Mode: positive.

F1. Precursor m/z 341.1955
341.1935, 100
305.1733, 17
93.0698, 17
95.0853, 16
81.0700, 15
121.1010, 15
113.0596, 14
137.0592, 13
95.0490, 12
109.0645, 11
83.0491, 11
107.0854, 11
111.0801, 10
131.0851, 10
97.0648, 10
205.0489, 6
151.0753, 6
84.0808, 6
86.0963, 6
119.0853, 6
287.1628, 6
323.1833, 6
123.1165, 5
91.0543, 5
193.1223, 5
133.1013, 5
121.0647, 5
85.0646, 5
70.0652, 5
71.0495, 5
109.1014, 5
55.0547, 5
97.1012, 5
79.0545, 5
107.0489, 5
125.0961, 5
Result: Precursor loses 2 H2O to 305.1733, 3 H2O to 287.1628. Small ions: 133.1013 C10H13+, 131.0851 C10H11+, 123.1165 C9H15+, 119.0853 C9H11+, 109.1014 C8H13+, 107.0854 C8H11+, 97.1012 C7H13+, 95.0853 C7H11+, 93.0698 C7H9+, 91.0543 C7H7+, 86.0963 C5H12N+, 84.0808 C5H10N+, 81.0700 C6H9+, 79.0545 C6H7+, 71.0495 C4H7O+, 70.0652 C4H8N+, 55.0547 C4H7+. Possible markers: 91.0543 (benzyl or tropylium), 86.0963 (leucine or isoleucine immonium), 84.0808 (lysine or pipecolate immonium). It comes off at 165 s.

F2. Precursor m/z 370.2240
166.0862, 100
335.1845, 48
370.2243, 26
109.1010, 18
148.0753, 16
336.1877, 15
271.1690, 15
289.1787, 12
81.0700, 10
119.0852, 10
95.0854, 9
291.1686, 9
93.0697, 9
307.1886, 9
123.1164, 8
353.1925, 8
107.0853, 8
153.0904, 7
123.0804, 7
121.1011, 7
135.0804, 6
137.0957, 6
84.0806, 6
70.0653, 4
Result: Best ion formula, uncertain: C19H32NO6+. This scan alone may not settle the call. It comes off at 166 s.
Fragment ions: 370.2243 C19H32NO6+ precursor; 335.1845 C19H27O5+ (H2O + NH3 lost); 307.1886 C18H27O4+ (CH5NO2 lost); 289.1787 C18H25O3+ (CH7NO3 lost); 271.1690 C18H23O2+ (CH9NO4 lost); 166.0862 C9H12NO2+; 153.0904 C9H13O2+; 137.0957 C9H13O+; 135.0804 C9H11O+; 123.1164 C9H15+; 123.0804 C8H11O+; 119.0852 C9H11+; 109.1010 C8H13+; 107.0853 C8H11+; 95.0854 C7H11+; 93.0697 C7H9+; 81.0700 C6H9+

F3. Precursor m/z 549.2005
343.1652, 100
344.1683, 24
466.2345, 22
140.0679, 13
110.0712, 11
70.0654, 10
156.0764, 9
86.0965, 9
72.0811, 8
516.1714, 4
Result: Small ions: 86.0965 C5H12N+, 72.0811 C4H10N+, 70.0654 C4H8N+. It comes off at 166 s.

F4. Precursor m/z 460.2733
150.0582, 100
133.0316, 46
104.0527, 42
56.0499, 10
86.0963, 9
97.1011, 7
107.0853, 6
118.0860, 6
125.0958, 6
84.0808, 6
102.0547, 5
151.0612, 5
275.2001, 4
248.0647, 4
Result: Likely formula C23H41NO6S ([M+H]+, ion C23H42NO6S+). It comes off at 167 s.
Fragment ions: 275.2001 C18H27O2+; 150.0582 C5H12NO2S+; 133.0316 C5H9O2S+; 125.0958 C8H13O+; 118.0860 C5H12NO2+; 107.0853 C8H11+; 104.0527 C4H10NS+; 102.0547 C4H8NO2+; 97.1011 C7H13+; 86.0963 C5H12N+; 84.0808 C5H10N+; 56.0499 C3H6N+

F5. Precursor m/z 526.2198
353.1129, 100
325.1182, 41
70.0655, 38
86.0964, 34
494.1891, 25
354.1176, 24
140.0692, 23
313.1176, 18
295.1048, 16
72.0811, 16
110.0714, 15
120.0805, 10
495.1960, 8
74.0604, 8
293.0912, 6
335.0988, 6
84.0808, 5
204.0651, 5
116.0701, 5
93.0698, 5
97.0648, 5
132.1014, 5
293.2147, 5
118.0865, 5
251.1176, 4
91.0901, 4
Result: Best ion formula, uncertain: C27H32N3O8+. It comes off at 168 s.
Fragment ions: 494.1891 C26H28N3O7+ (CH4O lost); 353.1129 C19H17N2O5+; 325.1182 C18H17N2O4+; 313.1176 C17H17N2O4+; 295.1048 C14H17NO6+•; 293.0912 C17H13N2O3+; 251.1176 C16H15N2O+; 204.0651 C11H10NO3+; 132.1014 C6H14NO2+; 120.0805 C8H10N+; 118.0865 C5H12NO2+; 116.0701 C5H10NO2+; 110.0714 C5H8N3+; 97.0648 C6H9O+; 93.0698 C7H9+; 86.0964 C5H12N+; 84.0808 C5H10N+; 74.0604 C3H8NO+; 72.0811 C4H10N+; 70.0655 C4H8N+

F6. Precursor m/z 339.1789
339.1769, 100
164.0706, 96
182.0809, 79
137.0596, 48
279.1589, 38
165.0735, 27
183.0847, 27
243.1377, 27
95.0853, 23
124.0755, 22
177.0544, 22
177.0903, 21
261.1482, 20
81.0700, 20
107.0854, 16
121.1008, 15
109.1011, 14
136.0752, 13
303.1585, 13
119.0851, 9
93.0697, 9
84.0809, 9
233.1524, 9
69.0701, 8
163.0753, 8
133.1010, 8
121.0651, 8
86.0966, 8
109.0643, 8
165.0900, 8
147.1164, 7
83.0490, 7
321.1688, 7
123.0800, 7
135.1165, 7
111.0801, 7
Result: Best ion formula, uncertain: C16H28NaO6+. This spectrum alone may not be enough to confirm it. It comes off at 168 s.

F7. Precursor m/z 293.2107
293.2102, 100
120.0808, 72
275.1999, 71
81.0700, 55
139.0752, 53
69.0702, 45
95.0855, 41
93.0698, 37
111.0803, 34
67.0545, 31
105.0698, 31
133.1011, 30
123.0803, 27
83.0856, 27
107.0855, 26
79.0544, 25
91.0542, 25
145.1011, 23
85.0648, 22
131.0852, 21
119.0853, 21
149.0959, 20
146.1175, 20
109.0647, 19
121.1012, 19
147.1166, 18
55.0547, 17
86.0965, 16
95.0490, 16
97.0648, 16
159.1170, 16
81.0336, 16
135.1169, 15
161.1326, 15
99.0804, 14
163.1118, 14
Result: Precursor loses H2O to 275.1999. Small ions: 161.1326 C12H17+, 159.1170 C12H15+, 147.1166 C11H15+, 145.1011 C11H13+, 135.1169 C10H15+, 133.1011 C10H13+, 131.0852 C10H11+, 119.0853 C9H11+, 107.0855 C8H11+, 105.0698 C8H9+, 95.0855 C7H11+, 93.0698 C7H9+, 91.0542 C7H7+, 86.0965 C5H12N+, 83.0856 C6H11+, 81.0700 C6H9+, 79.0544 C6H7+, 69.0702 C5H9+, 67.0545 C5H7+, 55.0547 C4H7+. Possible markers: 91.0542 (benzyl or tropylium), 86.0965 (leucine or isoleucine immonium). It comes off at 169 s.

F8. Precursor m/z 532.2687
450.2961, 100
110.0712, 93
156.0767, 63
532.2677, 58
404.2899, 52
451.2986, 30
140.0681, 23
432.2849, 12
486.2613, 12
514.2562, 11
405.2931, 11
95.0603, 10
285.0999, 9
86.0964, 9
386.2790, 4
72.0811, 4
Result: Precursor loses H2O to 514.2562, CH2O2 to 486.2613. Small ions: 95.0603 C5H7N2+, 86.0964 C5H12N+. It comes off at 169 s.

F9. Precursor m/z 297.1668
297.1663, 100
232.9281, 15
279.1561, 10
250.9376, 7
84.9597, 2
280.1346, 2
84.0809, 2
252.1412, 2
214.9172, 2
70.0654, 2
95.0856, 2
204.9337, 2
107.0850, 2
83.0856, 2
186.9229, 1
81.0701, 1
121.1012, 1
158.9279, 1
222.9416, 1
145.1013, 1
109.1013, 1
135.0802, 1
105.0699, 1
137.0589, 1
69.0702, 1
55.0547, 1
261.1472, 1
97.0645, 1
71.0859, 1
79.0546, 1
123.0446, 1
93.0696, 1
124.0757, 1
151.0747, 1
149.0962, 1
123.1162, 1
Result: Precursor loses H2O to 279.1561. Small ions: 145.1013 C11H13+, 123.1162 C9H15+, 109.1013 C8H13+, 107.0850 C8H11+, 105.0699 C8H9+, 95.0856 C7H11+, 93.0696 C7H9+, 84.0809 C5H10N+, 83.0856 C6H11+, 81.0701 C6H9+, 79.0546 C6H7+, 71.0859 C5H11+, 70.0654 C4H8N+, 69.0702 C5H9+, 55.0547 C4H7+. It comes off at 169 s.

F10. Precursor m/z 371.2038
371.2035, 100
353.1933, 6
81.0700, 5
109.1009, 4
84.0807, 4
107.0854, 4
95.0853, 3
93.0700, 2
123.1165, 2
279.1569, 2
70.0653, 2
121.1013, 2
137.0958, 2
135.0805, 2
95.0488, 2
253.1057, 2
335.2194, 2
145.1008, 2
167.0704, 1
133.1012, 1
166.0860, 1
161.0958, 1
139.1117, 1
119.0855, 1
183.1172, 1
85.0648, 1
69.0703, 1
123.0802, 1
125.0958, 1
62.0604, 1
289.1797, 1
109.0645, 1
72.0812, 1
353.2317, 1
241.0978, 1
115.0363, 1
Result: Precursor loses H2O to 353.1933. Small ions: 145.1008 C11H13+, 133.1012 C10H13+, 123.1165 C9H15+, 119.0855 C9H11+, 109.1009 C8H13+, 107.0854 C8H11+, 95.0853 C7H11+, 93.0700 C7H9+, 84.0807 C5H10N+, 81.0700 C6H9+, 72.0812 C4H10N+, 70.0653 C4H8N+, 69.0703 C5H9+, 62.0604 C2H8NO+. Possible markers: 84.0807 (lysine or pipecolate immonium), 70.0653 (proline immonium). It comes off at 170 s.

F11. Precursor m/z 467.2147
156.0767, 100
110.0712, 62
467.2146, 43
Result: The ion is C24H32N2NaO6+. This ion alone may not settle the call. It comes off at 170 s.

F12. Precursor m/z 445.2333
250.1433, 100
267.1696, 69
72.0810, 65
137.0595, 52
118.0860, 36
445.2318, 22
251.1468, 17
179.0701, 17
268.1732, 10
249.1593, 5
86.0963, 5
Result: [M+H]+ of C24H32N2O6; best candidate, uncertain: JBIR-94, COc1cc(CCC(=O)NCCCCNC(=O)CCc2ccc(O)c(OC)c2)ccc1O. It comes off at 170 s.
Structure candidates for C24H32N2O6 [M+H]+, most likely first: JBIR-94, COc1cc(CCC(=O)NCCCCNC(=O)CCc2ccc(O)c(OC)c2)ccc1O (0.69); other (0.31)
Fragment ions: 445.2318 C24H33N2O6+ precursor; 267.1696 C14H23N2O3+; 250.1433 C14H20NO3+; 249.1593 C14H21N2O2+; 179.0701 C10H11O3+; 137.0595 C8H9O2+; 118.0860 C5H12NO2+; 86.0963 C5H12N+; 72.0810 C4H10N+

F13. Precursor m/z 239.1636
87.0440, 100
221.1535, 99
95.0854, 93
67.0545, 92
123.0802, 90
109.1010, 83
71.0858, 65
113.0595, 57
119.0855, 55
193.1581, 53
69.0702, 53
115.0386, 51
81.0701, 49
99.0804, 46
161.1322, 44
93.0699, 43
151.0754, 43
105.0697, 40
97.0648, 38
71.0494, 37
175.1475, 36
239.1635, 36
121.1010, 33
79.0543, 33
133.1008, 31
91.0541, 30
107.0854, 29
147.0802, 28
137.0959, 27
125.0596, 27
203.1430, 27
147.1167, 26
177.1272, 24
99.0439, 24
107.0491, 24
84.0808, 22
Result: Precursor loses H2O to 221.1535, 2 H2O to 203.1430, CH2O2 to 193.1581, CH2O2 + H2O to 175.1475. Small ions: 161.1322 C12H17+, 147.1167 C11H15+, 133.1008 C10H13+, 119.0855 C9H11+, 115.0386 C5H7O3+, 109.1010 C8H13+, 107.0854 C8H11+, 105.0697 C8H9+, 95.0854 C7H11+, 93.0699 C7H9+, 91.0541 C7H7+, 87.0440 C4H7O2+, 81.0701 C6H9+, 79.0543 C6H7+, 71.0858 C5H11+, 71.0494 C4H7O+, 69.0702 C5H9+, 67.0545 C5H7+. Possible markers: 91.0541 (benzyl or tropylium). It comes off at 171 s.

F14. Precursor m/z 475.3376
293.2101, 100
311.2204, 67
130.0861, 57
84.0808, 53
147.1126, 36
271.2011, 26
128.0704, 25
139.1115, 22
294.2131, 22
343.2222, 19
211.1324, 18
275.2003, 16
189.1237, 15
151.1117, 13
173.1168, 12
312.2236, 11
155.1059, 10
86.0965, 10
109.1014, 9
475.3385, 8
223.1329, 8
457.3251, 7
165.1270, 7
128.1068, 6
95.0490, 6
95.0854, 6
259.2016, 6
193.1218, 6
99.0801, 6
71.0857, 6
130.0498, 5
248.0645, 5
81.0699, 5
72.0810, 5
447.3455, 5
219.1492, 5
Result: Best ion formula, uncertain: C24H47N2O7+. It comes off at 172 s.
Fragment ions: 475.3385 C24H47N2O7+ precursor; 457.3251 C24H45N2O6+ (H2O lost); 343.2222 C17H31N2O5+; 311.2204 C18H31O4+; 271.2011 C14H27N2O3+; 259.2016 C13H27N2O3+; 223.1329 C13H19O3+; 219.1492 C13H19N2O+; 211.1324 C12H19O3+; 193.1218 C12H17O2+; 189.1237 C8H17N2O3+; 173.1168 C9H17O3+; 165.1270 C11H17O+; 155.1059 C9H15O2+; 151.1117 C10H15O+; 147.1126 C6H15N2O2+; 139.1115 C9H15O+; 130.0861 C6H12NO2+; 130.0498 C5H8NO3+; 128.1068 C7H14NO+; 128.0704 C6H10NO2+; 109.1014 C8H13+; 99.0801 C6H11O+; 95.0854 C7H11+; 95.0490 C6H7O+; 86.0965 C5H12N+; 84.0808 C5H10N+; 81.0699 C6H9+; 72.0810 C4H10N+; 71.0857 C5H11+

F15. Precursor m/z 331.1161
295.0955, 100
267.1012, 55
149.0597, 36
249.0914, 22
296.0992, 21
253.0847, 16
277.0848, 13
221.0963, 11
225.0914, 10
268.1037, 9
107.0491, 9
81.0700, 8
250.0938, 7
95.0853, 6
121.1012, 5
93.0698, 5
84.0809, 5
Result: Likely formula C18H18O6 ([M+H]+, ion C18H19O6+). It comes off at 173 s.
Structure candidates for C18H18O6 [M+H]+, most likely first: O=C(O)CCc1ccc(O)c(-c2cc(CCC(=O)O)ccc2O)c1 (0.25); O=C(O)CCc1ccc(Oc2cc(CCC(=O)O)ccc2O)cc1 (0.08); other (0.67)
Fragment ions: 295.0955 C18H15O4+ (2 H2O lost); 277.0848 C18H13O3+ (3 H2O lost); 267.1012 C17H15O3+ (CH2O2 + H2O lost); 253.0847 C16H13O3+ (C2H6O3 lost); 249.0914 C17H13O2+ (CH6O4 lost); 225.0914 C15H13O2+; 221.0963 C16H13O+; 149.0597 C9H9O2+; 107.0491 C7H7O+; 95.0853 C7H11+; 93.0698 C7H9+; 81.0700 C6H9+

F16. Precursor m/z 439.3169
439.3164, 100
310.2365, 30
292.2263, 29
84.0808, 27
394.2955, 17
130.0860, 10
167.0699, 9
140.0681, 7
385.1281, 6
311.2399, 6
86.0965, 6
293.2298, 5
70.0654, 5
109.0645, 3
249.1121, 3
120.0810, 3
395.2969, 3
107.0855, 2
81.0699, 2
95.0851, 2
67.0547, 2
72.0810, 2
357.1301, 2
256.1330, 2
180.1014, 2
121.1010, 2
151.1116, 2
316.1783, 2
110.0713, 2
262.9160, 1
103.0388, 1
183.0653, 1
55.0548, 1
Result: Best ion formula, uncertain: C24H43N2O5+. This scan alone may not settle the call. It comes off at 173 s.
Fragment ions: 439.3164 C24H43N2O5+ precursor; 394.2955 C23H40NO4+ (CH3NO lost); 310.2365 C18H32NO3+; 292.2263 C18H30NO2+; 183.0653 C9H11O4+; 180.1014 C10H14NO2+; 167.0699 C9H11O3+; 151.1116 C10H15O+; 130.0860 C6H12NO2+; 120.0810 C8H10N+; 109.0645 C7H9O+; 107.0855 C8H11+; 103.0388 C4H7O3+; 95.0851 C7H11+; 86.0965 C5H12N+; 84.0808 C5H10N+; 81.0699 C6H9+; 72.0810 C4H10N+; 70.0654 C4H8N+; 67.0547 C5H7+; 55.0548 C4H7+

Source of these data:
Organism or sample type: Mus musculus
Acquired on: Q Exactive
Material: feces
Method: C18 UHPLC, Q Exactive, positive mode
Strain: C57BL/6N
Title: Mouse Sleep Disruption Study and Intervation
